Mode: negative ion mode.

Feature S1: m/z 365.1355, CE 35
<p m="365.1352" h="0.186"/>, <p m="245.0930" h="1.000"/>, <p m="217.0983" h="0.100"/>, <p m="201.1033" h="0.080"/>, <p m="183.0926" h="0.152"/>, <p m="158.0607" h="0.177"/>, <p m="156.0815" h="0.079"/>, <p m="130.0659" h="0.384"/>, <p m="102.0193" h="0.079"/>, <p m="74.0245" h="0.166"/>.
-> Tentatively Tryptophan 2-C-mannoside, NC(Cc1c(C2OC(CO)C(O)C(O)C2O)[nH]c2ccccc12)C(=O)O (C17H22N2O7, [M-H]-). It comes off at 254 s.
Fragment ions: 74.0245 C2H4NO2- | 102.0193 C3H4NO3- | 130.0659 C9H8N- | 156.0815 C11H10N- | 158.0607 C10H8NO- | 183.0926 C12H11N2- | 201.1033 C12H13N2O- | 217.0983 C12H13N2O2- | 245.0930 C13H13N2O3- | 365.1352 C17H21N2O7- (precursor)
Ranked candidates for C17H22N2O7 [M-H]-: Tryptophan 2-C-mannoside, NC(Cc1c(C2OC(CO)C(O)C(O)C2O)[nH]c2ccccc12)C(=O)O: 65% | O=C(O)C1Cc2c([nH]c3ccccc23)C(C(O)C(O)C(O)C(O)CO)N1: 5% | NC(Cc1c[nH]c2ccccc12)C(=O)C(O)C(=O)C(O)C(O)C(O)CO: 3% | not listed: 27%

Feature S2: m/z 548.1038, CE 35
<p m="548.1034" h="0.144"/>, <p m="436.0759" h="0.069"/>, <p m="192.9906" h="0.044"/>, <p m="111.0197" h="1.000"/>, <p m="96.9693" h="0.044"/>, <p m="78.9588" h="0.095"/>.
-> [M-H]- of C18H24N5O13P; a weak lead is Nc1ccn(C2OC(COP(=O)(O)OC3C(CO)OC(n4ccc(=O)[nH]c4=O)C3O)C(O)C2O)c(=O)n1 or something close to it. It comes off at 263 s.
Fragment ions: 78.9588 O3P- | 96.9693 H2O4P- | 111.0197 C4H3N2O2- | 192.9906 C5H6O6P- | 436.0759 C14H19N3O11P- | 548.1034 C18H23N5O13P- (precursor)
Ranked candidates for C18H24N5O13P [M-H]-: Nc1ccn(C2OC(COP(=O)(O)OC3C(CO)OC(n4ccc(=O)[nH]c4=O)C3O)C(O)C2O)c(=O)n1: 34% | Nc1ccn(C2OC(CO)C(OP(=O)(O)OCC3OC(n4ccc(=O)[nH]c4=O)C(O)C3O)C2O)c(=O)n1: 34% | Nc1ccn(C2OC(COP(=O)(O)OC3C(O)C(CO)OC3n3ccc(=O)[nH]c3=O)C(O)C2O)c(=O)n1: 3% | not listed: 29%

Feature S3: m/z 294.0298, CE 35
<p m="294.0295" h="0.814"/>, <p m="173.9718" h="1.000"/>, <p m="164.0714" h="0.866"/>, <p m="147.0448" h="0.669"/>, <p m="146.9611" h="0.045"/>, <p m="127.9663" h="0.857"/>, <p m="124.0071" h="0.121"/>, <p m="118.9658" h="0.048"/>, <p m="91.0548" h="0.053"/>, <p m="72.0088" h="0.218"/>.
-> Ranked ion formulas (unconfirmed): C9H14NO6P2-, score 0.47. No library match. It comes off at 262 s.

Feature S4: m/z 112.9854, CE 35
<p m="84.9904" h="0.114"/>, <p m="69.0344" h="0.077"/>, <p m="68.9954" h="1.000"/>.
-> [M-H]- of C2HF3O2, probably Trifluoroacetic acid, O=C(O)C(F)(F)F. It comes off at 255 s.
Fragment ions: 68.9954 CF3- | 84.9904 CF3O-
Ranked candidates for C2HF3O2 [M-H]-: Trifluoroacetic acid, O=C(O)C(F)(F)F: 81% | not listed: 19%

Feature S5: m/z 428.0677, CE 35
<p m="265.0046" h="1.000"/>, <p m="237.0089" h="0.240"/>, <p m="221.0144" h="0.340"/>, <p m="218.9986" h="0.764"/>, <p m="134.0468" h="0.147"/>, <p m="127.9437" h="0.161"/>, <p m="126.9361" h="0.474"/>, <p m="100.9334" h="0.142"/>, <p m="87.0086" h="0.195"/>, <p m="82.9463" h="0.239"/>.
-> No confident formula. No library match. It comes off at 265 s.

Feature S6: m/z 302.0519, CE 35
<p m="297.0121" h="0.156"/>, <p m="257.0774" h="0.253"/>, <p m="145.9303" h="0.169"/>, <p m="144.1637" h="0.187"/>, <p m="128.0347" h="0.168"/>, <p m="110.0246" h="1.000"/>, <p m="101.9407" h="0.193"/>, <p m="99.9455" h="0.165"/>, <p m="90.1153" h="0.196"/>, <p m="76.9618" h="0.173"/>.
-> Best ion formula, uncertain: C11H12NO9-. This scan alone may not settle the call. Some main peaks are unassigned, so the spectrum may be mixed. It comes off at 254 s.

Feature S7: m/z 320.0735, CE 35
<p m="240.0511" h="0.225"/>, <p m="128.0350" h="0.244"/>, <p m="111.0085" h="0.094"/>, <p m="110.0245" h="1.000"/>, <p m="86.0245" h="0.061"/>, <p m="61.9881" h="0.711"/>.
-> Ranked ion formulas (unconfirmed): C10H14N3O9-, score 0.98. Under C10H14N3O9-: main product ions: 128.0350 C5H6NO3-, 111.0085 C5H3O3-, 110.0245 C5H4NO2-, 86.0245 C3H4NO2-. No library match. The spectrum may be mixed. It comes off at 249 s.

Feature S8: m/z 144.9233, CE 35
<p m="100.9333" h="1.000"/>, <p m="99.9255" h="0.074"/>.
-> Reads as inorganic or metal-containing ion. It comes off at 249 s.

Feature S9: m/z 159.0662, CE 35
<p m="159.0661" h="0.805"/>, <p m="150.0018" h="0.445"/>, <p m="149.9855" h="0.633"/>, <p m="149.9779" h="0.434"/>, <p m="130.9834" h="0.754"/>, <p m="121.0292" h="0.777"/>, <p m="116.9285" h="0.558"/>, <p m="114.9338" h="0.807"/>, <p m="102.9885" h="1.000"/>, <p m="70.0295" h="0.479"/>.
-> Best ion formula, uncertain: C7H11O4-. Some main peaks are unassigned, so the spectrum may be mixed. It comes off at 248 s.

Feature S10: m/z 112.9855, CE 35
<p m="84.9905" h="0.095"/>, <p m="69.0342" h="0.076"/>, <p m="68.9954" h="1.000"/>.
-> [M-H]- of C2HF3O2, probably Trifluoroacetic acid, O=C(O)C(F)(F)F. It comes off at 250 s.
Fragment ions: 68.9954 CF3- | 84.9905 CF3O-
Ranked candidates for C2HF3O2 [M-H]-: Trifluoroacetic acid, O=C(O)C(F)(F)F: 81% | not listed: 19%

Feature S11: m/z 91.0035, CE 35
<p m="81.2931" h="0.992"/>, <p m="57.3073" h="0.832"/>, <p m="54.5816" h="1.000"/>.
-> Reads as inorganic or metal-containing ion. This scan alone may not settle the call. It comes off at 262 s.

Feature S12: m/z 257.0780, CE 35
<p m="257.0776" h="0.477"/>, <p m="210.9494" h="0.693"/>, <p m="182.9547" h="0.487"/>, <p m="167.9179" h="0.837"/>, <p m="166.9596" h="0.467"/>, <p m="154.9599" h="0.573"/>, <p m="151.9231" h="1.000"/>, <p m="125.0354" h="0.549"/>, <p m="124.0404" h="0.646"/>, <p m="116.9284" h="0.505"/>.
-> The ion is C10H13N2O6-. Another ion of the same compound would help confirm this. Some main peaks are unassigned, so the spectrum may be mixed. It comes off at 249 s.

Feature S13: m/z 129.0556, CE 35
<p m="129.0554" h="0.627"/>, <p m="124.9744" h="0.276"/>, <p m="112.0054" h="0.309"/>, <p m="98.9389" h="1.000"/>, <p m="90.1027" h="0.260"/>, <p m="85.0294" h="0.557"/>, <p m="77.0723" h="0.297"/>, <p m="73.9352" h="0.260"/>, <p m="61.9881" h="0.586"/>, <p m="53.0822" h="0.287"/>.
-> Best ion formula, uncertain: C6H9O3-. This scan alone may not settle the call. Some main peaks are unassigned, so the spectrum may be mixed. It comes off at 253 s.

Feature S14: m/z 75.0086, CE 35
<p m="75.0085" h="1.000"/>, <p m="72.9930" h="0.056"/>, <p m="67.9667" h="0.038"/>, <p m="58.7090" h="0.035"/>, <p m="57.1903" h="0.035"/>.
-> The ion is C2H3O3-. This scan alone may not settle the call. It comes off at 263 s.

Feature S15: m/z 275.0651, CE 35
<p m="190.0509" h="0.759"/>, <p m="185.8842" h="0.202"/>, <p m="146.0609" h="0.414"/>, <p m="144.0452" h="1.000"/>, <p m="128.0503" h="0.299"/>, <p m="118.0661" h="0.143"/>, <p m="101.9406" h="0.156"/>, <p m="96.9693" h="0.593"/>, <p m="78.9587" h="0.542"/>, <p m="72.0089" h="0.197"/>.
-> [M-H+HCOONa]- of C10H12N2O3, probably Kynurenine, Nc1ccccc1C(=O)CC(N)C(=O)O. Another ion of the same compound would help confirm this. It comes off at 249 s.
Fragment ions: 72.0089 C2H2NO2- | 118.0661 C8H8N- | 128.0503 C9H6N- | 144.0452 C9H6NO- | 146.0609 C9H8NO- | 190.0509 C10H8NO3-

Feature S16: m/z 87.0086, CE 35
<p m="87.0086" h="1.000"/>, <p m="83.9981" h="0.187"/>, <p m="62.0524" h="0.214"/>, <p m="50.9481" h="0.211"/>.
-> The ion is C3H3O3-. Possibly formed in the source. It comes off at 248 s.

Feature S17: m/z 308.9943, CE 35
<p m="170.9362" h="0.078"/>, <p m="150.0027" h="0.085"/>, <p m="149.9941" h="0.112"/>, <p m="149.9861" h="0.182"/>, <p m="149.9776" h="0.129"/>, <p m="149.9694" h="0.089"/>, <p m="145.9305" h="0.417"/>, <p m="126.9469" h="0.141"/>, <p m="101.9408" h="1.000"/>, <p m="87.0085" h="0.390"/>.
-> Reads as inorganic or metal-containing ion. It comes off at 262 s.

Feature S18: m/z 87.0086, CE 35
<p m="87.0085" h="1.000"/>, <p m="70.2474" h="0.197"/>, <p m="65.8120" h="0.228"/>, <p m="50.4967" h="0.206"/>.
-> The ion is C3H3O3-. Possibly formed in the source. It comes off at 254 s.

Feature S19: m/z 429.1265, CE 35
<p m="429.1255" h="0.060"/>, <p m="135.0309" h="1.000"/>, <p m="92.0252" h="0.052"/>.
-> [M-H]- of C16H22N4O10; a weak lead is O=c1[nH]cnc2c1ncn2C1OC(CO)C(OC2OC(CO)C(O)C(O)C2O)C1O or something close to it. It comes off at 248 s.
Fragment ions: 92.0252 C4H2N3- | 135.0309 C5H3N4O- | 429.1255 C16H21N4O10- (precursor)
Ranked candidates for C16H22N4O10 [M-H]-: O=c1[nH]cnc2c1ncn2C1OC(CO)C(OC2OC(CO)C(O)C(O)C2O)C1O: 14% | not listed: 86%

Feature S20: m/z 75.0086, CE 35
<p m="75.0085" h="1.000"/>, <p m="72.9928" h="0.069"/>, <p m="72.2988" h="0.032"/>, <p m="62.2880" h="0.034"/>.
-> The ion is C2H3O3-. This scan alone may not settle the call. It comes off at 252 s.

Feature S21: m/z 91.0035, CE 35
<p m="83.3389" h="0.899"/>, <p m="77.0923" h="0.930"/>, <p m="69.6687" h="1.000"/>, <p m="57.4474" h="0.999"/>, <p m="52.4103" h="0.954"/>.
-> Reads as inorganic or metal-containing ion. This scan alone may not settle the call. It comes off at 259 s.

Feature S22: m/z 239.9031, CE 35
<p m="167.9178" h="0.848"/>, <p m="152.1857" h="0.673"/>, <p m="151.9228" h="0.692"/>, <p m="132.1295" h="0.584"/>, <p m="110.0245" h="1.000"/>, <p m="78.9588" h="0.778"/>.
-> Reads as inorganic or metal-containing ion. It comes off at 249 s.

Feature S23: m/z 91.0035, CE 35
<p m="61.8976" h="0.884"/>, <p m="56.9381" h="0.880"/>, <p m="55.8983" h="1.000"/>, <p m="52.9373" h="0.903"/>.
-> Reads as inorganic or metal-containing ion. It comes off at 248 s.

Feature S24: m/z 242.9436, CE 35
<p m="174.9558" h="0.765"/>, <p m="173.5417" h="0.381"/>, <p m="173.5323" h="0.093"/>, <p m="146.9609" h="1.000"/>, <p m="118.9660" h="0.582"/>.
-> Reads as inorganic or metal-containing ion. This scan alone may not settle the call. It comes off at 256 s.

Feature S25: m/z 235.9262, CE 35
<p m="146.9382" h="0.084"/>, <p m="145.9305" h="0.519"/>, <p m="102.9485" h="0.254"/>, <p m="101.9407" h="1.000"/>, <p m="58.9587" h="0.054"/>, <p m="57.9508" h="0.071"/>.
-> Reads as inorganic or metal-containing ion. It comes off at 252 s.

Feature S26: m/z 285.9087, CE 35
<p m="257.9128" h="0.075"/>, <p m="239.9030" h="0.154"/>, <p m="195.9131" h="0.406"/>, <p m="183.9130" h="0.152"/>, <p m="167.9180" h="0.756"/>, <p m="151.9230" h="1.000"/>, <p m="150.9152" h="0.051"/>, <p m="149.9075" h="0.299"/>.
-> Reads as inorganic or metal-containing ion. It comes off at 249 s.

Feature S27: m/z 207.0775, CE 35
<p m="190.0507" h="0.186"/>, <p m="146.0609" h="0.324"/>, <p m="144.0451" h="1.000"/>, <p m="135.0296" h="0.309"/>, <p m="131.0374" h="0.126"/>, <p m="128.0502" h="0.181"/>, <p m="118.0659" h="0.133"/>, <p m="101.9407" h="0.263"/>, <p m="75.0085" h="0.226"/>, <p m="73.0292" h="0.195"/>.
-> [M-H]- of C10H12N2O3, probably Kynurenine, Nc1ccccc1C(=O)CC(N)C(=O)O. It comes off at 247 s.
Fragment ions: 73.0292 C3H5O2- | 75.0085 C2H3O3- | 118.0659 C8H8N- | 128.0502 C9H6N- | 131.0374 C8H5NO-• | 144.0451 C9H6NO- | 146.0609 C9H8NO- | 190.0507 C10H8NO3-
Ranked candidates for C10H12N2O3 [M-H]-: Kynurenine, Nc1ccccc1C(=O)CC(N)C(=O)O: 87% | not listed: 13%

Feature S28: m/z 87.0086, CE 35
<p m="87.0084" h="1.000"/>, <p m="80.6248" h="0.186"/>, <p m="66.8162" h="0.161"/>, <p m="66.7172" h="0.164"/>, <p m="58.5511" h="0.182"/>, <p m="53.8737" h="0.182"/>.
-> The ion is C3H3O3-. Possibly formed in the source. It comes off at 259 s.

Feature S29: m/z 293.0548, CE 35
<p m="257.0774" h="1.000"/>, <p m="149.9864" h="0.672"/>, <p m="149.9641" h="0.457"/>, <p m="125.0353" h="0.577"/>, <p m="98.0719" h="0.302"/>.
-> Tentatively 5-Methyluridine, Cc1cn(C2OC(CO)C(O)C2O)c(=O)[nH]c1=O (C10H14N2O6, [M+Cl]-). It comes off at 251 s.

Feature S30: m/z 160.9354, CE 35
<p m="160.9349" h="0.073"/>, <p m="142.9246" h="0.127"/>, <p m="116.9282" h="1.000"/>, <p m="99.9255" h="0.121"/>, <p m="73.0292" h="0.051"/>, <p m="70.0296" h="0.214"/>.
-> Reads as inorganic or metal-containing ion. It comes off at 247 s.

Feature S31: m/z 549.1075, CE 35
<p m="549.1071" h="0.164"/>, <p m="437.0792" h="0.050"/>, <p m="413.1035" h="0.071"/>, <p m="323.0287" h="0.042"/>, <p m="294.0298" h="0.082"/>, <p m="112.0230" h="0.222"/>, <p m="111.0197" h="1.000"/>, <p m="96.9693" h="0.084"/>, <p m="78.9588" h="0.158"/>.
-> Best ion formula, uncertain: C18H23N5O13P-. What was isolated is the M+1 isotope of that ion. It comes off at 264 s.

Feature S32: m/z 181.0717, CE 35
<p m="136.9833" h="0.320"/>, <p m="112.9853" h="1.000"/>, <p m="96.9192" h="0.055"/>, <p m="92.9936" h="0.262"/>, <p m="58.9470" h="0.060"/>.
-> Best ion formula, uncertain: C6H13O6-. Some main peaks are unassigned, so the spectrum may be mixed. It comes off at 261 s.

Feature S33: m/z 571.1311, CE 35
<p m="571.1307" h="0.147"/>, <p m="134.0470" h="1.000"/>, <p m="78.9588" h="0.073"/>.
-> [M-H]- of C19H25N8O11P; a weak lead is Nc1ccn(C2OC(COP(=O)(O)OC3C(CO)OC(n4cnc5c(N)ncnc54)C3O)C(O)C2O)c(=O)n1 or something close to it. It comes off at 267 s.
Fragment ions: 78.9588 O3P- | 134.0470 C5H4N5- | 571.1307 C19H24N8O11P- (precursor)
Ranked candidates for C19H25N8O11P [M-H]-: Nc1ccn(C2OC(COP(=O)(O)OC3C(CO)OC(n4cnc5c(N)ncnc54)C3O)C(O)C2O)c(=O)n1: 28% | CpA, Nc1ccn(C2OC(CO)C(OP(=O)(O)OCC3OC(n4cnc5c(N)ncnc54)C(O)C3O)C2O)c(=O)n1: 20% | Nc1ccn(C2OC(CO)C(O)C2OP(=O)(O)OCC2OC(n3cnc4c(N)ncnc43)C(O)C2O)c(=O)n1: 13% | Nc1ccn(C2OC(COP(=O)(O)OC3C(O)C(CO)OC3n3cnc4c(N)ncnc43)C(O)C2O)c(=O)n1: 7% | not listed: 32%

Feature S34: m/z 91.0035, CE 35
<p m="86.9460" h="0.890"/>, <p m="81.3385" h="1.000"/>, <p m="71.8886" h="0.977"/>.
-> Reads as inorganic or metal-containing ion. This scan alone may not settle the call. It comes off at 266 s.

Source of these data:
Source: Homo sapiens
MS platform: Thermo Fusion Tribrid Orbitrap
Treatment: before FMT-AID
Clinical group: ulcerative colitis
Material: colon biopsy
This injection: factor: Pre-FMT; chromatography: Reversed phase; ACQUITY UPLC CSH C18 (100 x 1 mm, 1.7 um); sample source: Biopsy
Dataset: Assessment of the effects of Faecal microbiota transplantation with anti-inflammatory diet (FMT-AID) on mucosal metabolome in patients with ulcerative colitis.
